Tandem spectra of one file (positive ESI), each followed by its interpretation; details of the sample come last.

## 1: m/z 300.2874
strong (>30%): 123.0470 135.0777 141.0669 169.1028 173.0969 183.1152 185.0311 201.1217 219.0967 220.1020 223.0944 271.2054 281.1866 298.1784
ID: Best ion formula, uncertain: C18H38NO2+. A better scan would help confirm this. Much of the strong signal is not assigned to this ion. It comes off at 3.0 min.

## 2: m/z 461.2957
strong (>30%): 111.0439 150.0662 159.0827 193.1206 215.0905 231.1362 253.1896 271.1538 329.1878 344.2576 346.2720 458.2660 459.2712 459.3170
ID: Best ion formula, uncertain: C33H37N2+. Another ion of the same compound would help confirm this. Much of the strong signal is not assigned to this ion. It comes off at 6.6 min.

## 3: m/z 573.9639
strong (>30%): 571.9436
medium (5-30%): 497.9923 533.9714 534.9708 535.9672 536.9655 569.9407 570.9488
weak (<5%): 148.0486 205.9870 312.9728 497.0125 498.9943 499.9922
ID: Reads as inorganic or metal-containing ion. It comes off at 6.7 min.

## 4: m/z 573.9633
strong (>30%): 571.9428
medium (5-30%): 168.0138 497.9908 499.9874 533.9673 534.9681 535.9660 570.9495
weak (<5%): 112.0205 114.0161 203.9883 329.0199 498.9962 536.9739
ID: Reads as inorganic or metal-containing ion. It comes off at 6.7 min.

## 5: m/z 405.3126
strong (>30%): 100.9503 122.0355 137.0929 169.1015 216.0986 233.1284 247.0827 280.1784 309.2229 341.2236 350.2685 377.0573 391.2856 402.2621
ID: Best ion formula, uncertain: C27H42NaO+. Another ion of the same compound would help confirm this. It comes off at 7.7 min.

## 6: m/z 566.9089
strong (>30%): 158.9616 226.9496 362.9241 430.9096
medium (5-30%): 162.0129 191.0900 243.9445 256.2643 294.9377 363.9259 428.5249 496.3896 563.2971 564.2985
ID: Reads as inorganic or metal-containing ion. A better scan would help confirm this. It comes off at 11.2 min.

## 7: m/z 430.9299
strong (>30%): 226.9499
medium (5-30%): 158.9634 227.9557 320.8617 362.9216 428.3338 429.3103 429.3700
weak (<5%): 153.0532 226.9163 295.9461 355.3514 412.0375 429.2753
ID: Reads as inorganic or metal-containing ion. It comes off at 11.4 min.

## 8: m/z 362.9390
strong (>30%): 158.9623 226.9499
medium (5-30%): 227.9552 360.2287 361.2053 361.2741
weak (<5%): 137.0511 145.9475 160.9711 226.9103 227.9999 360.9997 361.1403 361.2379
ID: Reads as inorganic or metal-containing ion. It comes off at 12.2 min.

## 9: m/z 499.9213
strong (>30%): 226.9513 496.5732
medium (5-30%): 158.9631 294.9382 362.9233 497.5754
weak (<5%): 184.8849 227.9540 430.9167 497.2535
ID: Reads as inorganic or metal-containing ion. It comes off at 12.5 min.

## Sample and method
Source: Cyanobacteria
Acquired on: maXis
Preparation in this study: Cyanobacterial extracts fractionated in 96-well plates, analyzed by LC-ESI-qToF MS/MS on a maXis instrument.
Sample metadata: method: LC-ESI-qToF MS/MS, maXis
Title: Cyanobacteria
